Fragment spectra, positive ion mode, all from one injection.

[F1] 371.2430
97.102 (10%) <C7H13+>
105.033 (20%) <C7H5O+>
125.095 (26%) <C8H13O+>
127.112 (8%) <C8H15O+>
149.059 (100%) <C9H9O2+>
171.100 (7%) <C9H15O3+>
189.109 (6%) <C9H17O4+>
215.022 (5%)
245.068 (15%)
263.079 (15%)
301.096 (5%)
319.106 (5%)
369.262 (5%)
371.246 (14%)
Assignment: Best ion formula, uncertain: C20H35O6+. This ion alone may not settle the call. tR 368 s.

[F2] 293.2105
95.050 (9%) <C6H7O+>
95.085 (6%) <C7H11+>
109.066 (5%)
119.084 (7%) <C9H11+>
121.061 (5%)
131.083 (7%) <C10H11+>
151.111 (26%) <C10H15O+>
165.129 (10%)
173.130 (6%) <C13H17+>
197.017 (6%)
215.028 (8%)
247.202 (5%) <C17H27O+ loss of CH2O2>
291.193 (5%)
293.211 (100%) <C18H29O3+ precursor>
Assignment: Best ion formula, uncertain: C18H29O3+. tR 373 s.

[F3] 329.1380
95.087 (2%)
105.034 (28%) <C7H5O+>
119.050 (28%) <C8H7O+>
149.059 (100%) <C9H9O2+>
150.060 (8%)
163.075 (29%) <C10H11O2+>
Assignment: Tentatively 2-(2-benzoyloxyethoxy)ethyl 4-methylbenzoate, Cc1ccc(C(=O)OCCOCCOC(=O)c2ccccc2)cc1 (C19H20O5, [M+H]+). Class: Benzene and substituted derivatives. tR 382 s.
Structure candidates for C19H20O5 [M+H]+, most likely first: 2-(2-benzoyloxyethoxy)ethyl 4-methylbenzoate, Cc1ccc(C(=O)OCCOCCOC(=O)c2ccccc2)cc1 (0.60); none of these (0.40)

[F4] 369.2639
79.055 (14%) <C6H7+>
81.035 (15%) <C5H5O+>
93.071 (16%) <C7H9+>
95.049 (25%) <C6H7O+>
133.101 (31%) <C10H13+>
135.117 (16%) <C10H15+>
147.116 (15%) <C11H15+>
151.112 (100%) <C10H15O+>
161.131 (17%) <C12H17+>
165.128 (26%) <C11H17O+>
231.210 (16%) <C17H27+>
249.222 (16%) <C17H29O+>
277.217 (57%) <C18H29O2+ loss of C3H8O3>
278.219 (14%)
Assignment: Probably MG 18:3;O, C21H36O5, as [M+H]+. tR 382 s.

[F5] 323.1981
98.983 (1%)
105.034 (2%)
109.005 (12%) <C2H6O3P+>
136.999 (100%) <C3H6O4P+>
138.004 (4%)
155.010 (13%) <C3H8O5P+>
197.011 (1%)
211.069 (5%)
215.021 (2%)
Assignment: [M+H]+ of C15H31O5P, probably butyl 3-dibutoxyphosphorylpropanoate, CCCCOC(=O)CCP(=O)(OCCCC)OCCCC. tR 386 s.
Structure candidates for C15H31O5P [M+H]+, most likely first: butyl 3-dibutoxyphosphorylpropanoate, CCCCOC(=O)CCP(=O)(OCCCC)OCCCC (0.72); none of these (0.28)

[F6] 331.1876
95.086 (3%)
105.033 (29%) <C7H5O+>
119.049 (11%) <C8H7O+>
149.060 (100%) <C9H9O2+>
150.062 (13%)
163.075 (17%) <C10H11O2+>
164.080 (2%)
331.187 (4%) <C18H28NaO4+ precursor>
Assignment: Best ion formula, uncertain: C18H28NaO4+. A better scan would help confirm this. tR 387 s.
Structure candidates for C18H28O4 [M+Na]+, most likely first: 2-(2-heptoxyethoxy)ethyl benzoate, CCCCCCCOCCOCCOC(=O)c1ccccc1 (0.31); none of these (0.69)

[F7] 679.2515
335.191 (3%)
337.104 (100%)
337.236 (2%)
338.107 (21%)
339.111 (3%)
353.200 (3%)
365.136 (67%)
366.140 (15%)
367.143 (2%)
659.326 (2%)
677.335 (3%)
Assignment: Best ion formula, uncertain: C38H40NaO10+. This ion alone may not settle the call. tR 392 s.

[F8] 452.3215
89.062 (13%)
111.043 (12%) <C6H7O2+>
145.120 (28%)
155.071 (100%) <C8H11O3+>
156.072 (8%)
157.086 (20%) <C8H13O3+>
163.133 (39%) <C8H19O3+>
173.082 (11%)
217.106 (8%) <C10H17O5+>
255.157 (17%)
273.168 (7%)
317.193 (11%)
449.256 (21%)
450.256 (11%)
Assignment: Tentatively Bis[2-(2-butoxyethoxy)ethyl] hexandioate, CCCCOCCOCCOC(=O)CCCCC(=O)OCCOCCOCCCC (C22H42O8, [M+NH4]+). tR 397 s.
Structure candidates for C22H42O8 [M+NH4]+, most likely first: Bis[2-(2-butoxyethoxy)ethyl] hexandioate, CCCCOCCOCCOC(=O)CCCCC(=O)OCCOCCOCCCC (0.66); bis[2-[2-(2-methylpropoxy)ethoxy]ethyl] hexanedioate, CC(C)COCCOCCOC(=O)CCCCC(=O)OCCOCCOCC(C)C (0.05); none of these (0.29)

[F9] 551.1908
105.034 (11%) <C7H5O+>
149.059 (100%) <C9H9O2+>
150.063 (11%)
163.074 (2%)
193.086 (6%) <C11H13O3+>
333.094 (1%)
548.378 (2%)
549.333 (2%)
Assignment: Best ion formula, uncertain: C30H31O10+. A better scan would help confirm this. tR 400 s.

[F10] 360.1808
95.049 (2%)
105.034 (88%) <C7H5O+>
106.037 (6%)
160.991 (1%)
163.075 (100%) <C10H11O2+>
164.079 (9%)
179.002 (4%)
197.012 (8%)
215.022 (14%)
216.026 (1%)
233.034 (1%)
255.053 (1%)
Assignment: Tentatively Di(propylene glycol) dibenzoate, CC(COCC(C)OC(=O)c1ccccc1)OC(=O)c1ccccc1 (C20H22O5, [M+NH4]+). tR 404 s.
Structure candidates for C20H22O5 [M+NH4]+, most likely first: Di(propylene glycol) dibenzoate, CC(COCC(C)OC(=O)c1ccccc1)OC(=O)c1ccccc1 (0.62); 2-(2-benzoyloxypropoxy)propyl benzoate, CC(COC(=O)c1ccccc1)OCC(C)OC(=O)c1ccccc1 (0.14); 2-(1-benzoyloxypropan-2-yloxy)propyl benzoate, CC(COC(=O)c1ccccc1)OC(C)COC(=O)c1ccccc1 (0.06); 3-(3-benzoyloxypropoxy)propyl benzoate, O=C(OCCCOCCCOC(=O)c1ccccc1)c1ccccc1 (0.04); none of these (0.14)

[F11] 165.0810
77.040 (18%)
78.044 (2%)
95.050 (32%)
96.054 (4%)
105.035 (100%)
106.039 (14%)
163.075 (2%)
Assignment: Best ion formula, uncertain: C10H11O2+. What was isolated is the M+2 isotope of that ion. tR 406 s.

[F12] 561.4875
95.085 (5%) <C7H11+>
105.034 (4%) <C7H5O+>
151.149 (5%) <C11H19+>
293.247 (7%) <C19H33O2+>
307.262 (10%) <C20H35O2+>
321.279 (6%) <C21H37O2+>
405.370 (5%) <C27H49O2+>
419.388 (10%) <C28H51O2+>
449.360 (5%) <C28H49O4+>
463.381 (6%) <C29H51O4+ loss of C7H14>
543.476 (11%) <C36H63O3+ loss of H2O>
544.479 (6%)
559.382 (13%)
561.488 (100%) <C36H65O4+ precursor>
Assignment: Ion formula C36H65O4+; adduct and structure open. tR 409 s.

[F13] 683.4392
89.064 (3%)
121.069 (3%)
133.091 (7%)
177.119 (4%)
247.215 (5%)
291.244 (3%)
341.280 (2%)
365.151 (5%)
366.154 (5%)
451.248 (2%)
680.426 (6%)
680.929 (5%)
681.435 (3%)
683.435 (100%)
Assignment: Best ion formula, uncertain: C35H64NaO11+. A better scan would help confirm this. tR 417 s.

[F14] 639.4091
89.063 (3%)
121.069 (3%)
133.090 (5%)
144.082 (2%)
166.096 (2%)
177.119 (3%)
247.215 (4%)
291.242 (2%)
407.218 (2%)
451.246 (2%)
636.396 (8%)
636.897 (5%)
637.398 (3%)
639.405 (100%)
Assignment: Best ion formula, uncertain: C33H60NaO10+. A better scan would help confirm this. tR 418 s.

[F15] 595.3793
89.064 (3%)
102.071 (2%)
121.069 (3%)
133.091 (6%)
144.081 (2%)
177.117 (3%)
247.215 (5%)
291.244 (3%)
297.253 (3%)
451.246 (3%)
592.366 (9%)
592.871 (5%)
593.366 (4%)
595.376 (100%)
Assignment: Best ion formula, uncertain: C31H56NaO9+. A better scan would help confirm this. tR 421 s.

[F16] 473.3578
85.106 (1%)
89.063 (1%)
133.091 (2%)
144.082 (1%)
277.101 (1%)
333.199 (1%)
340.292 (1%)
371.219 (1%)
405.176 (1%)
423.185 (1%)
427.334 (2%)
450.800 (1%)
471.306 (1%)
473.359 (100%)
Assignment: Best ion formula, uncertain: C30H49O4+. A better scan would help confirm this. tR 427 s.

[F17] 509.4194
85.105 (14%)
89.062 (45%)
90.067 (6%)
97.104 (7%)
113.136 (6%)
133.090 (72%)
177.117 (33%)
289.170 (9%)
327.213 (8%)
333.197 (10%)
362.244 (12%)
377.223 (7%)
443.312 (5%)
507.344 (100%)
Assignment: Best ion formula, uncertain: C26H57N2O7+. This ion alone may not settle the call. Much of the strong signal is not assigned to this ion. tR 436 s.

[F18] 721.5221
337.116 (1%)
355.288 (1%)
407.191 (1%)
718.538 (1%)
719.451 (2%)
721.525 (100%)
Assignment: Best ion formula, uncertain: C40H74NaO9+. This ion alone may not settle the call. tR 463 s.

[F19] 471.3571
109.104 (6%)
121.106 (7%)
123.117 (5%) <C9H15+>
339.278 (6%) <C23H35N2+>
368.311 (5%) <C22H42NO3+>
383.339 (35%) <C26H43N2+ loss of C3H4O3>
384.347 (8%)
407.344 (5%) <C28H43N2+ loss of CH2O2 + H2O>
423.343 (10%)
425.352 (27%) <C28H45N2O+ loss of CH2O2>
426.357 (11%)
453.348 (100%) <C29H45N2O2+ loss of H2O>
454.354 (38%)
455.349 (8%)
Assignment: Best ion formula, uncertain: C29H47N2O3+. A better scan would help confirm this. tR 470 s.

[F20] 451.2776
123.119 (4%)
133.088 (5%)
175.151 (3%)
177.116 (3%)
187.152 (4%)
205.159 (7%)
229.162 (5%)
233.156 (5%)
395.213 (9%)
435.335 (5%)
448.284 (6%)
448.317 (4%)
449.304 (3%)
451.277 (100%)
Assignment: Best ion formula, uncertain: C27H40NaO4+. This ion alone may not settle the call. tR 470 s.

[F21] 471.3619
125.062 (11%)
161.147 (10%)
367.307 (11%) <C25H39N2+>
383.342 (36%) <C26H43N2+ loss of C3H4O3>
384.347 (12%)
425.356 (30%)
426.357 (14%)
433.324 (10%)
453.349 (100%) <C29H45N2O2+ loss of H2O>
454.348 (39%)
469.343 (14%)
Assignment: Best ion formula, uncertain: C29H47N2O3+. A better scan would help confirm this. tR 471 s.

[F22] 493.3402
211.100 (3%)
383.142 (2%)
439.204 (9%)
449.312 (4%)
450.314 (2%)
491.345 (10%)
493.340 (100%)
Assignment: Best ion formula, uncertain: C29H46N2NaO3+. This ion alone may not settle the call. tR 479 s.

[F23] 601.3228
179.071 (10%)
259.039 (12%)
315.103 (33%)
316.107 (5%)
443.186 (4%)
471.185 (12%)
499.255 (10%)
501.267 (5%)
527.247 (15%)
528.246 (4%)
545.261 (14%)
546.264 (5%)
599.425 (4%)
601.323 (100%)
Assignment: Formula candidates: C30H49O12+ 0.30. Precursor loses C4H8 to 545.261. tR 490 s.

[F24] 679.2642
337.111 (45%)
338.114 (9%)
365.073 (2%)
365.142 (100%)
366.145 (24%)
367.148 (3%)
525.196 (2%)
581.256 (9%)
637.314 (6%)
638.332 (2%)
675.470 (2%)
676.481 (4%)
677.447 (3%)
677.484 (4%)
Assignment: Formula candidates: C33H43O15+ 0.30. tR 499 s.

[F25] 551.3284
337.115 (3%) <C19H17N2O4+>
449.258 (11%)
451.275 (7%)
477.254 (13%) <C29H34FN2O3+ loss of C4H10O>
478.249 (2%)
495.262 (10%) <C29H36FN2O4+ loss of C4H8>
548.361 (2%)
548.396 (4%)
549.313 (11%)
549.392 (6%)
551.328 (100%) <C33H44FN2O4+ precursor>
Assignment: Likely formula C33H43FN2O4 ([M+H]+, ion C33H44FN2O4+). A better scan would help confirm this. tR 505 s.
Structure candidates for C33H43FN2O4 [M+H]+, most likely first: Cc1nc2c(cc(C3CCC(C)(C)CC3)n2C)c(-c2cc(F)c3c(c2C)CCCO3)c1C(OC(C)(C)C)C(=O)O (0.27); none of these (0.73)

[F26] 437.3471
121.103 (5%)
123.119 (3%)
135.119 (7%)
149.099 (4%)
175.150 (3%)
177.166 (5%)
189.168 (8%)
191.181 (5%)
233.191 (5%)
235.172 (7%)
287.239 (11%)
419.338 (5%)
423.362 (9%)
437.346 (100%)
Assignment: No annotation. tR 533 s.

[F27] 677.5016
108.088 (6%)
115.077 (3%)
117.093 (5%)
137.107 (4%) <C8H13N2+>
157.127 (5%)
175.136 (7%)
233.177 (3%)
337.110 (48%)
338.112 (10%)
365.074 (3%)
365.141 (100%)
366.144 (22%)
674.486 (3%)
675.450 (4%)
Assignment: Best ion formula, uncertain: C37H70N2NaO7+. A better scan would help confirm this. tR 539 s.
Structure candidates for C37H70N2O7 [M+Na]+, most likely first: CC(C)CCCCCCCCCCCC(=O)OC(CCCCCCCCCCCC(C)C)CC(=O)NCC(=O)NC(CO)C(=O)O (0.31); none of these (0.69)

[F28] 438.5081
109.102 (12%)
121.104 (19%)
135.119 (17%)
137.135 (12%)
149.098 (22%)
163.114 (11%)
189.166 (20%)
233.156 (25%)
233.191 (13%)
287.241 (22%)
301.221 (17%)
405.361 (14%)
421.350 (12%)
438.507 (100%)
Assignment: Low-mass fragments fit 109.102 C8H13+. tR 543 s.

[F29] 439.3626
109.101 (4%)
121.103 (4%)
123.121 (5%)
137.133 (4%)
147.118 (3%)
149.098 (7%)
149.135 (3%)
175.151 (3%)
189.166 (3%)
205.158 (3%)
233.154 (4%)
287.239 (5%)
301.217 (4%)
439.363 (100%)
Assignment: Low-mass fragments fit 137.133 C10H17+. tR 544 s.

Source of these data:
Organism or sample type: Homo sapiens
Mass spectrometer: maXis
Preparation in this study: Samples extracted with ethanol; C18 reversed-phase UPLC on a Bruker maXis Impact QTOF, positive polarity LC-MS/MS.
This injection: material: skin swab; clinical group: healthy late preterm infant; method: C18 RP-UPLC maXis Impact positive mode
